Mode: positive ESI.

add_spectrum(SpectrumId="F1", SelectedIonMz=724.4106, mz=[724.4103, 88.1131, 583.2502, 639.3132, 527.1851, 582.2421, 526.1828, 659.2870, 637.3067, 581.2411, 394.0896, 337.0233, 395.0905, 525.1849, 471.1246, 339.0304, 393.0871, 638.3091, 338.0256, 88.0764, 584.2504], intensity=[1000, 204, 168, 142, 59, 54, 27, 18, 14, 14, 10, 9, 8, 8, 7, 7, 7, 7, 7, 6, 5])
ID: Small ions: 88.1131 C5H14N+. Ranked ion formulas (unconfirmed): C34H62NO15+ 0.20. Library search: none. Retention 2.7 min.

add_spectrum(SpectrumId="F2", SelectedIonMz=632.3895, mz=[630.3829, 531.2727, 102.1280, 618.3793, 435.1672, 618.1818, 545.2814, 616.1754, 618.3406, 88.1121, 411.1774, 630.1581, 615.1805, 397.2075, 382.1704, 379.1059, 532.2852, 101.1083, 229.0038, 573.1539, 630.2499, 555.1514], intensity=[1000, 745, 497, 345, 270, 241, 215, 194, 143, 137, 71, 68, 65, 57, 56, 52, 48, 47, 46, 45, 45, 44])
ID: Small ions: 102.1280 C6H16N+, 88.1121 C5H14N+. No confident formula. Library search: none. Retention 3.1 min.

add_spectrum(SpectrumId="F3", SelectedIonMz=347.3163, mz=[151.0962, 347.3162, 89.0604, 239.2406, 181.0271, 330.1948, 305.2311, 75.0265, 243.0498, 165.0933, 305.2545], intensity=[1000, 422, 116, 95, 83, 56, 54, 53, 48, 39, 27], annotation=["C6H15O4+", "C20H43O4+ precursor", "", "", "", "", "", "", "", "", ""])
ID: C20H43O4+; most likely C20H42O4 as [M+H]+. No structure assigned. Likely class: Organooxygen compounds. Confidence 0.89. Retention 2.7 min.
Structure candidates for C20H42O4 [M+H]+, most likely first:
45% 2-[2-(2-tetradecoxyethoxy)ethoxy]ethanol, CCCCCCCCCCCCCCOCCOCCOCCO
7% 2-[2-(2-tetradecan-2-yloxyethoxy)ethoxy]ethanol, CCCCCCCCCCCCC(C)OCCOCCOCCO
48% something else

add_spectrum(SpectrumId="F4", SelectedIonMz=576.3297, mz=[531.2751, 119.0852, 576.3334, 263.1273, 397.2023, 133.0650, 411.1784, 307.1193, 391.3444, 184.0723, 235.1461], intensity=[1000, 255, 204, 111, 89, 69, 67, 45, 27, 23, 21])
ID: Small ions: 119.0852 C9H11+. Ranked ion formulas (unconfirmed): C28H51NO9P+ 0.20. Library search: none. Retention 2.7 min.

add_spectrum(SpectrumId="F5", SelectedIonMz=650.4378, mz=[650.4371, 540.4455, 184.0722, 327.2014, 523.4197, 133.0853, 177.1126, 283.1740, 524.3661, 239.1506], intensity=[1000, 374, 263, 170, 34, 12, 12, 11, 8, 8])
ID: Best ion formula, uncertain: C33H65NO9P+. Retention 2.4 min.

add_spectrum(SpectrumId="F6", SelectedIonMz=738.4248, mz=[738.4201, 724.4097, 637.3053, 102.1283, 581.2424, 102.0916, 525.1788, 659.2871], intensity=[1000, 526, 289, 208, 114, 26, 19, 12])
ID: Small ions: 102.1283 C6H16N+. Ranked ion formulas (unconfirmed): C42H60NO10+ 0.11. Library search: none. Retention 2.7 min.

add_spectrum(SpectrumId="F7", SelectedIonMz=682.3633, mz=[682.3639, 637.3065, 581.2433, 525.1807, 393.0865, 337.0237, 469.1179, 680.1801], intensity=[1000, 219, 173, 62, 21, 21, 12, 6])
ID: Mass differences fit C2H7N to 637.3065. Ranked ion formulas (unconfirmed): C31H56NO15+ 0.19. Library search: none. Retention 2.6 min.

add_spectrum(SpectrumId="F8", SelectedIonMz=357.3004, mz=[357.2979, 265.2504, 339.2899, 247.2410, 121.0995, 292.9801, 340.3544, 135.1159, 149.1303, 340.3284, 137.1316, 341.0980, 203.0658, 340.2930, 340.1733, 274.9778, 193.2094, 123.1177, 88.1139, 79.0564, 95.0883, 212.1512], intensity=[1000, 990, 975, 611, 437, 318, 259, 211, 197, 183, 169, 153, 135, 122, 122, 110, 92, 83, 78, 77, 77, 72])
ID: Composition C21H41O4+; not identified further. A better scan would help confirm this. Retention 3.0 min.

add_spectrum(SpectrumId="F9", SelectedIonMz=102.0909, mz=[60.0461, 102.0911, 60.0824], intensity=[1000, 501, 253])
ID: Best ion formula, uncertain: C5H12NO+. Retention 2.9 min.

add_spectrum(SpectrumId="F10", SelectedIonMz=654.3315, mz=[637.3036, 581.2415, 525.1797, 654.3298, 638.9520, 638.3638, 393.0865, 639.1498, 337.0240, 639.3395, 469.1184, 639.5495, 638.7831, 638.7445, 635.2687, 638.5853, 582.8181], intensity=[1000, 649, 216, 163, 99, 97, 83, 77, 65, 57, 57, 41, 40, 37, 36, 26, 25], annotation=["C33H51O8P2+ (loss of NH3)", "C29H43O8P2+ (loss of C4H11N)", "C25H35O8P2+", "C33H54NO8P2+ precursor", "", "", "C15H23O8P2+", "", "", "", "C21H27O8P2+", "", "", "", "", "", ""])
ID: Tentatively CC(C)(C)c1ccc(OP2(=O)OCC3(CO2)COP(=O)(Oc2ccc(C(C)(C)C)cc2C(C)(C)C)OC3)c(C(C)(C)C)c1 (C33H50O8P2, [M+NH4]+). Confidence 0.63. Retention 2.6 min.
Structure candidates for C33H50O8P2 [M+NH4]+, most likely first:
63% CC(C)(C)c1ccc(OP2(=O)OCC3(CO2)COP(=O)(Oc2ccc(C(C)(C)C)cc2C(C)(C)C)OC3)c(C(C)(C)C)c1
37% something else

add_spectrum(SpectrumId="F11", SelectedIonMz=408.3675, mz=[195.1227, 391.3421, 408.3688, 133.0859, 89.0603, 177.1112, 149.0227, 151.0957], intensity=[1000, 482, 260, 158, 130, 48, 38, 34], annotation=["C8H19O5+", "C22H47O5+ (loss of NH3)", "C22H50NO5+ precursor", "", "", "", "", ""])
ID: Tentatively 2-[2-[2-(2-tetradecoxyethoxy)ethoxy]ethoxy]ethanol, CCCCCCCCCCCCCCOCCOCCOCCOCCO or a related isomer (C22H46O5, [M+NH4]+). Confidence 0.51. Retention 2.6 min.
Structure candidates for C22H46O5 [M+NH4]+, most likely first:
51% 2-[2-[2-(2-tetradecoxyethoxy)ethoxy]ethoxy]ethanol, CCCCCCCCCCCCCCOCCOCCOCCOCCO
49% something else

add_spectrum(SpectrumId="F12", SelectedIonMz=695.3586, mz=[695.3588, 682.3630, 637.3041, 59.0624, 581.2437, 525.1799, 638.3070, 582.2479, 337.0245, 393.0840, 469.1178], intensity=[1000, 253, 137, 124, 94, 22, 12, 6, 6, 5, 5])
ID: Best ion formula, uncertain: C35H57N2O8P2+. Another ion of the same compound would help confirm this. Retention 2.6 min.

add_spectrum(SpectrumId="F13", SelectedIonMz=572.3677, mz=[572.3694, 513.2957, 550.3860, 184.0731, 532.3778, 104.1070, 367.3204, 146.9810], intensity=[1000, 385, 371, 149, 70, 31, 28, 17], annotation=["C28H56NNaO7P+ precursor", "C25H47NaO7P+ (loss of C3H9N)", "", "", "", "C5H14NO+", "", "C2H5NaO4P+"])
ID: C28H56NNaO7P+; most likely C28H56NO7P as [M+Na]+. No structure assigned. Confidence 0.97. Retention 2.6 min.

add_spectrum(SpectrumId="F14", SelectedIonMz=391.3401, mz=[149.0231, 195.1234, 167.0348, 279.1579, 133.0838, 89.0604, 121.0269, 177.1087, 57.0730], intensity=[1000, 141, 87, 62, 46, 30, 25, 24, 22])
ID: Best ion formula, uncertain: C22H47O5+. A better scan would help confirm this. Retention 2.6 min.

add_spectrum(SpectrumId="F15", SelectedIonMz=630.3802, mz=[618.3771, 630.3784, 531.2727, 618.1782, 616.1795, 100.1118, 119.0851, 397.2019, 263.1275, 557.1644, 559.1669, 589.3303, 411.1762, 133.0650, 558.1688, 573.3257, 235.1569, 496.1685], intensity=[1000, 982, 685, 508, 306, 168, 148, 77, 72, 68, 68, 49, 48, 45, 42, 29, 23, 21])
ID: Small ions: 119.0851 C9H11+, 100.1118 C6H14N+. No confident formula. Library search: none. Retention 3.1 min.

add_spectrum(SpectrumId="F16", SelectedIonMz=531.2731, mz=[531.2746, 119.0857, 133.0648, 195.1224, 391.3433, 397.2020, 263.1287, 411.1821, 408.3694, 307.1183, 235.1480, 243.1012, 135.0797], intensity=[1000, 727, 131, 117, 113, 110, 96, 69, 54, 51, 28, 19, 15], annotation=["C33H39O6+ precursor", "C9H11+", "C9H9O+", "C8H19O5+", "", "C24H29O5+", "C15H19O4+", "C24H27O6+", "", "C16H19O6+", "", "", ""])
ID: Best ion formula, uncertain: C33H39O6+. Another ion of the same compound would help confirm this. Confidence 0.57. Retention 2.6 min.

add_spectrum(SpectrumId="F17", SelectedIonMz=364.3407, mz=[151.0960, 347.3151, 364.3420, 89.0599, 133.0855], intensity=[1000, 246, 190, 171, 63], annotation=["C6H15O4+", "C20H43O4+ (loss of NH3)", "C20H46NO4+ precursor", "", ""])
ID: Likely 2-[2-(2-tetradecoxyethoxy)ethoxy]ethanol, CCCCCCCCCCCCCCOCCOCCOCCO or a close isomer (C20H42O4, [M+NH4]+). Confidence 0.72. Retention 2.7 min.
Structure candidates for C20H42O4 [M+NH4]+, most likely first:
72% 2-[2-(2-tetradecoxyethoxy)ethoxy]ethanol, CCCCCCCCCCCCCCOCCOCCOCCO
28% something else

add_spectrum(SpectrumId="F18", SelectedIonMz=637.3055, mz=[637.3046, 581.2428, 525.1815, 393.0873, 337.0246, 469.1186], intensity=[1000, 872, 258, 79, 73, 44], annotation=["C33H51O8P2+ precursor", "C29H43O8P2+ (loss of C4H8)", "C25H35O8P2+", "C15H23O8P2+", "", "C21H27O8P2+"])
ID: Best ion formula, uncertain: C33H51O8P2+. Another ion of the same compound would help confirm this. Confidence 0.74. Retention 2.6 min.

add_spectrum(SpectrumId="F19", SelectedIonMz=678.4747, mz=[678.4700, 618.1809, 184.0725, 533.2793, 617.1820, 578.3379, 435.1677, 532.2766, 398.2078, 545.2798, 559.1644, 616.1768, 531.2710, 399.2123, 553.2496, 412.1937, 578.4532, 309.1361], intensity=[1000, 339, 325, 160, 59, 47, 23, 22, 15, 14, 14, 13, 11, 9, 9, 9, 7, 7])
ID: Best ion formula, uncertain: C35H69NO9P+. Retention 3.1 min.

add_spectrum(SpectrumId="F20", SelectedIonMz=510.3922, mz=[510.3914, 184.0726, 149.0229, 104.1071, 283.1748, 391.2859, 492.3485, 493.4105, 124.9989, 508.7508, 133.0852, 167.0349, 391.3216, 86.0983, 343.2264, 279.1585, 177.1096], intensity=[1000, 103, 58, 46, 34, 28, 23, 20, 14, 12, 11, 11, 9, 7, 6, 6, 6], annotation=["C26H57NO6P+ precursor", "C5H15NO4P+", "", "C5H14NO+", "", "", "", "", "C2H6O4P+", "", "", "", "C25H43O3+", "", "C15H36O6P+", "", ""])
ID: C26H57NO6P+; most likely C26H56NO6P as [M+H]+. No structure assigned. Confidence 0.88. Retention 3.0 min.

add_spectrum(SpectrumId="F21", SelectedIonMz=397.2022, mz=[397.2006, 119.0855, 263.1309, 133.0668, 238.0125, 201.1252, 156.0972, 135.0784], intensity=[1000, 991, 288, 182, 122, 84, 49, 23], annotation=["C24H29O5+ precursor", "C9H11+", "", "", "", "", "", ""])
ID: Composition C24H29O5+; not identified further. A better scan would help confirm this. Confidence 0.94. Retention 3.0 min.
Structure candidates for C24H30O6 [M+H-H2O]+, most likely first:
17% Dimethyldibenzylidene sorbitol, Cc1ccc(C2OC3COC(c4ccc(C)c(C)c4)OC3C(C(O)CO)O2)cc1C
6% Cc1ccc(C)c(C2OC3COC(c4cc(C)ccc4C)OC3C(C(O)CO)O2)c1
77% something else

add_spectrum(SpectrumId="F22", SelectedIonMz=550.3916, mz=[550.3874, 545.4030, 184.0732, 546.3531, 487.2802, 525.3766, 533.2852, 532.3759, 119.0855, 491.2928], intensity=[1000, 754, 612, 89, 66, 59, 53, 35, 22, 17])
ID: Best ion formula, uncertain: C28H57NO7P+. Retention 2.4 min.

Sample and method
Sample origin: Mus musculus
Material: plasma
Time: 10 months
Treatment: maternal Western high-fat diet, no BPA
Data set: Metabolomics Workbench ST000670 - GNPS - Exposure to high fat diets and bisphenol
